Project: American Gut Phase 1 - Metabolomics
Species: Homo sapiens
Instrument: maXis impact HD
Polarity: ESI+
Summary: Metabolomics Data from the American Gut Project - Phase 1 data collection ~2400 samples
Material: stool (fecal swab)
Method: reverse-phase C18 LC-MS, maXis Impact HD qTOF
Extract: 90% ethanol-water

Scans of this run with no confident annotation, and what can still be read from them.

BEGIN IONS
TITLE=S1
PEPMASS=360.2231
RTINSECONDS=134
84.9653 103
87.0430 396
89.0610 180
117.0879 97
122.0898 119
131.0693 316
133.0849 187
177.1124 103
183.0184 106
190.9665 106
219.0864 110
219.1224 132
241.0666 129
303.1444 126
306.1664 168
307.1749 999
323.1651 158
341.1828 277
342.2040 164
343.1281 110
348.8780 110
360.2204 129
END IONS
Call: Small ions: 87.0430 C4H7O2+.

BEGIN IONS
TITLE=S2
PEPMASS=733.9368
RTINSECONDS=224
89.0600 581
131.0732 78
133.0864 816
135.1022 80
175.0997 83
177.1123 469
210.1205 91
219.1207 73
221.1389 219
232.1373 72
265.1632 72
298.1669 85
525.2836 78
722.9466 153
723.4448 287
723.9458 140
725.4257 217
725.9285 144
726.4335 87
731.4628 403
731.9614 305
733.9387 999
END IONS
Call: Small ions: 135.1022 C6H15O3+, 89.0600 C4H9O2+. Commonly read as 89.0600 (polyethylene glycol unit), though other structures fit.

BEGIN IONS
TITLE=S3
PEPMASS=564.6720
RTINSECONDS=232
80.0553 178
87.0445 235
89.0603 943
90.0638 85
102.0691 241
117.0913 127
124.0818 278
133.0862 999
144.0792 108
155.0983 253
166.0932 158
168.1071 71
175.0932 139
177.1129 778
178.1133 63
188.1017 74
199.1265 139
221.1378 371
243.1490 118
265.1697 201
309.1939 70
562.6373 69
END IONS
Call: Small ions: 117.0913 C6H13O2+, 89.0603 C4H9O2+, 87.0445 C4H7O2+. Commonly read as 89.0603 (polyethylene glycol unit), though other structures fit.

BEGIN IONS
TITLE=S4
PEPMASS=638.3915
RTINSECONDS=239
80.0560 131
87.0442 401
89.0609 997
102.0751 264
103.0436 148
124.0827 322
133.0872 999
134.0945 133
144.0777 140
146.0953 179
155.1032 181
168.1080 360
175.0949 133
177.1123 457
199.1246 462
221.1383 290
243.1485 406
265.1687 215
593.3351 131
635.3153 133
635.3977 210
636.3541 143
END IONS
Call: Losses from the precursor: C2H7N to 593.3351. Ion formula probably C27H60NO15+. This scan alone may not settle the call.

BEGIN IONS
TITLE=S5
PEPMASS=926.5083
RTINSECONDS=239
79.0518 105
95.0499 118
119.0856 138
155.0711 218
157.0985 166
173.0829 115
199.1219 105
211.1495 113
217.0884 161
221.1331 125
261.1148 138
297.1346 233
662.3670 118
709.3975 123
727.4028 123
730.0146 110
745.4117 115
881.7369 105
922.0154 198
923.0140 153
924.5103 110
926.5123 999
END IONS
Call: Peaks explained: 745.4117 C41H61O12+, 709.3975 C34H61O15+, 221.1331 C17H17+, 119.0856 C9H11+, 95.0499 C6H7O+. Likely Amphotericin A, CC1C=CC=CCCC=CC=CC=CC=CC(OC2OC(C)C(O)C(N)C2O)CC2OC(O)(CC(O)CC(O)C(O)CCC(O)CC(O)CC(=O)OC(C)C(C)C1O)CC(O)C2C(=O)O or a close isomer (C47H75NO17, [M+H]+). (p = 0.79).
Chance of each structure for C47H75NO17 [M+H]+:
  Nystatin, CC1C=CC=CCCC=CC=CC=CC=CC(OC2OC(C)C(O)C(N)C2O)CC2OC(O)(CC(O)C(O)CCC(O)CC(O)CC(O)CC(=O)OC(C)C(C)C1O)CC(O)C2C(=O)O 0.30
  Amphotericin A, CC1C=CC=CCCC=CC=CC=CC=CC(OC2OC(C)C(O)C(N)C2O)CC2OC(O)(CC(O)CC(O)C(O)CCC(O)CC(O)CC(=O)OC(C)C(C)C1O)CC(O)C2C(=O)O 0.05
  CC1C=CC=CCCC=CC=CC=CC=CC(OC2OC(C)C(O)C(N)C2O)CC(O)C(C(=O)O)C(O)CC(=O)CC(O)C(O)CCC(O)CC(O)CC(O)CC(=O)OC(C)C(C)C1O 0.05
  CC1C=CC=CCCC=CC=CC=CC=CCC(OC2OC(C)C(O)C(N)C2O)C2OC(O)(CC(O)C(O)CCC(O)CC(O)CC(O)CC(=O)OC(C)C(C)C1O)CC(O)C2C(=O)O 0.04
  CC(O)C(C)C1OC(=O)CC(O)CC(O)CC(O)CCC(O)C(O)CC2(O)CC(O)C(C(=O)O)C(CC(OC3OC(C)C(O)C(N)C3O)C=CC=CC=CC=CCCC=CC=CC1C)O2 0.03
  none of these 0.53

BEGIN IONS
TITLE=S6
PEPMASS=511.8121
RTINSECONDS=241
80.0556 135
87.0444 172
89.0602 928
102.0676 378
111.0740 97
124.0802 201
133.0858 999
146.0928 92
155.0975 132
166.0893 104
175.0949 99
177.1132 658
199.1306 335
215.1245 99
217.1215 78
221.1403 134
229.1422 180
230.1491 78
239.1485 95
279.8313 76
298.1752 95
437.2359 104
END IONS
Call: Small ions: 89.0602 C4H9O2+, 87.0444 C4H7O2+. Commonly read as 89.0602 (polyethylene glycol unit), though other structures fit.

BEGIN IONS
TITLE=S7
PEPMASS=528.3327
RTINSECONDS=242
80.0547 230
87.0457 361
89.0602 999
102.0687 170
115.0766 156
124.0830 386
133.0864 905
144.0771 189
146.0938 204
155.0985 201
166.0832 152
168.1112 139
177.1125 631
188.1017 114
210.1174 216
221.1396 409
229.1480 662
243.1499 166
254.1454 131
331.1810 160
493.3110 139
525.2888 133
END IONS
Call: Small ions: 89.0602 C4H9O2+. Commonly read as 89.0602 (polyethylene glycol unit), though other structures fit.

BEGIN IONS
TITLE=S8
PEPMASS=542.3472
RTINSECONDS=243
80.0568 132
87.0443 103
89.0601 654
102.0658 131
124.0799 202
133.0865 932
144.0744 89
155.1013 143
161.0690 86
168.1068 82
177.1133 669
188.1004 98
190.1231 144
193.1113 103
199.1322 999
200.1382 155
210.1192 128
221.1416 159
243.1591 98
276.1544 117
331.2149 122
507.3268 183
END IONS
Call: Ion formula probably C30H49NNaO6+. This ion alone may not settle the call. (p = 0.52)

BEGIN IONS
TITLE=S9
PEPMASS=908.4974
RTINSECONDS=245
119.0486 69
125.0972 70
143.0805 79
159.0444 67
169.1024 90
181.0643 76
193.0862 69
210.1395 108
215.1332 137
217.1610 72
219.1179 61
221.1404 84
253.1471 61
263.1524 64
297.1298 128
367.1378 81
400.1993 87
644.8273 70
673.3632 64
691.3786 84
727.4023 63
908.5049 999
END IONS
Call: Fragments: 367.1378 C18H23O8+, 193.0862 C11H13O3+, 181.0643 C13H9O+, 119.0486 C8H7O+. Ion formula probably C47H74NO16+.

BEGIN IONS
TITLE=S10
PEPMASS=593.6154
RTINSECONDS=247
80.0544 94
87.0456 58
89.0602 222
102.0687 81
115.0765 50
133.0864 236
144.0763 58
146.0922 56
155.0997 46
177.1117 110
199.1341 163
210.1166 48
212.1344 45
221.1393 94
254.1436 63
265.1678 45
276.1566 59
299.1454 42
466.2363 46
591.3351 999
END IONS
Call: Small ions: 144.0763 C5H10N3O2+, 89.0602 C4H9O2+. Commonly read as 89.0602 (polyethylene glycol unit), though other structures fit.

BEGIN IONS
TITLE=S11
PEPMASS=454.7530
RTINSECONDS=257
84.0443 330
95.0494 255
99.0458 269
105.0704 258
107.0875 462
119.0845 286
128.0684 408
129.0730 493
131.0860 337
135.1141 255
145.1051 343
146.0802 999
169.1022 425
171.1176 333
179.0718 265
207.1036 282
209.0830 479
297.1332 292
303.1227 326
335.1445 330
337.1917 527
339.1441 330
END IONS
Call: Small ions: 146.0802 C6H12NO3+, 131.0860 C10H11+, 84.0443 C4H6NO+. Commonly read as 84.0443 (glutamate or glutamine fragment), though other structures fit.

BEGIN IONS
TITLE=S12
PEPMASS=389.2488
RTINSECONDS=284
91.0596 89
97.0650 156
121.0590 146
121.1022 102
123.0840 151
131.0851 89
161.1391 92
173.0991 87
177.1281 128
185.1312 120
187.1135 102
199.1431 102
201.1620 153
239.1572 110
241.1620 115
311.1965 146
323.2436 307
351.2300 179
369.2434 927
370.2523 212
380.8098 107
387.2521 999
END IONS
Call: Losses from the precursor: HF to 369.2434. Small ions: 161.1391 C6H17N4O+, 131.0851 C10H11+, 97.0650 C6H9O+.

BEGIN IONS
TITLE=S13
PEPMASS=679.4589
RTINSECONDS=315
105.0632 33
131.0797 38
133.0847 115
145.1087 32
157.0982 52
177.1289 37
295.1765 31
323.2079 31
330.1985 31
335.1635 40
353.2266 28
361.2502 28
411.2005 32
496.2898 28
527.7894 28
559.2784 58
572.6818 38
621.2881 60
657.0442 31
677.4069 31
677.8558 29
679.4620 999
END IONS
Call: Ion formula probably C33H68NaO12+. This ion alone may not settle the call.

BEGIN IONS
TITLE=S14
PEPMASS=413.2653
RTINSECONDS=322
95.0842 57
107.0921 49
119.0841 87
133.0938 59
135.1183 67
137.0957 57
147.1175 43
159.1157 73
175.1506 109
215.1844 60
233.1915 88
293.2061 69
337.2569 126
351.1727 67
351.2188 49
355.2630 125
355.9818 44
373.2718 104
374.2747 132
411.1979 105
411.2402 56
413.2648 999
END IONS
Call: Peaks explained: 355.2630 C24H35O2+, 159.1157 C12H15+, 137.0957 C9H13O+. Ion formula probably C24H38NaO4+.

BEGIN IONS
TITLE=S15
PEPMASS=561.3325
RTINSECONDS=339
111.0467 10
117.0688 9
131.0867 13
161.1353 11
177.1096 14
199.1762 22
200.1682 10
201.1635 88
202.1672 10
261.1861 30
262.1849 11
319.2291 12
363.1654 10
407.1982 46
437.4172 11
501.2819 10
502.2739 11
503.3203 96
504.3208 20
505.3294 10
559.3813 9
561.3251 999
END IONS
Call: Small ions: 117.0688 C9H9+.

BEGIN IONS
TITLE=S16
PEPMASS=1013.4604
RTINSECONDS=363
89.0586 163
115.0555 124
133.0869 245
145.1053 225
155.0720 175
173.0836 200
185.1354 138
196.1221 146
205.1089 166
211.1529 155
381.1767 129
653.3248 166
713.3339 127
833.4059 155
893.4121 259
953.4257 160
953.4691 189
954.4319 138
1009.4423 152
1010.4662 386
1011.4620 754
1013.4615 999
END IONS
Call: Small ions: 89.0586 C4H9O2+. Commonly read as 89.0586 (polyethylene glycol unit), though other structures fit.

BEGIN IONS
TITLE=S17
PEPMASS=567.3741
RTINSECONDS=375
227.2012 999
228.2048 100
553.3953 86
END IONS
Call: Tentatively CCCCCCCCCCCC(=O)OCCOCCOCCOCCOCCOCCOCCOCC(=O)O or a related isomer (C28H54O11, [M+H]+). (p = 0.68).
Chance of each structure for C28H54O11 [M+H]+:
  CCCCCCCCCCCC(=O)OCCOCCOCCOCCOCCOCCOCCOCC(=O)O 0.68
  none of these 0.32

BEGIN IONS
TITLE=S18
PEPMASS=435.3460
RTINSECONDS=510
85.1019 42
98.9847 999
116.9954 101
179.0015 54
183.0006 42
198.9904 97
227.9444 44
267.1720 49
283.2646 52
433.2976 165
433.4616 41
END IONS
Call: Ion formula probably C25H48NaO4+. This ion alone may not settle the call. (p = 0.57)

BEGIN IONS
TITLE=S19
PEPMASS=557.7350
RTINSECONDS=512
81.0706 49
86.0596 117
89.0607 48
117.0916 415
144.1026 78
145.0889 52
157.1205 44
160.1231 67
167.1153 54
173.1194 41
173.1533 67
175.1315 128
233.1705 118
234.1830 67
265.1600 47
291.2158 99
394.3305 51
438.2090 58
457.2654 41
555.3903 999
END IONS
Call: Small ions: 117.0916 C6H13O2+, 86.0596 C4H8NO+.

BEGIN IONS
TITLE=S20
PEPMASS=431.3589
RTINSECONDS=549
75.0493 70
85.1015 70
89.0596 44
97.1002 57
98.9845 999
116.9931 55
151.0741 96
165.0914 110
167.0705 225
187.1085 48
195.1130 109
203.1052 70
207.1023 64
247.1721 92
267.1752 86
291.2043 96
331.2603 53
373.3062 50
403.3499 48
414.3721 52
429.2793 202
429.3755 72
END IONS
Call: Small ions: 165.0914 C10H13O2+, 97.1002 C7H13+, 85.1015 C6H13+.

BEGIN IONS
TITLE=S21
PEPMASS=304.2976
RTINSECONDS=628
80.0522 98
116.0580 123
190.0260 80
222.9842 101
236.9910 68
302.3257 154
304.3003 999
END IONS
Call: Ion formula probably C21H38N+. This scan alone may not settle the call.
